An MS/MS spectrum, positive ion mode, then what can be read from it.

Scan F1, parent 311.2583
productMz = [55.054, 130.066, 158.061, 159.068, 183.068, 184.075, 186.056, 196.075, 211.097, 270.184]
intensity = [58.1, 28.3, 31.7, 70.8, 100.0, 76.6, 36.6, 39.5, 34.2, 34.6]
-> Small ions: 55.054 C4H7+. RT = 895 s

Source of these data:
Species: Pseudomonas aeruginosa
Mass spectrometer: timsTOF Pro
Study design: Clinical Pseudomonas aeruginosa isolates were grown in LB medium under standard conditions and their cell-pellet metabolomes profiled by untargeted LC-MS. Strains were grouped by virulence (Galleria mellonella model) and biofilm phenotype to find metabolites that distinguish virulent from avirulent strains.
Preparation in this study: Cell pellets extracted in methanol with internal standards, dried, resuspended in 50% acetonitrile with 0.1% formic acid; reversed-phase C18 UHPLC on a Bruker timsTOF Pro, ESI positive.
Run details: material: bacterial cell pellet; time: grown to OD600 about 2; medium: LB medium; extract: methanol; method: reversed-phase C18 LC-MS, ESI positive, timsTOF Pro; strain: isolate MHH17704
Study: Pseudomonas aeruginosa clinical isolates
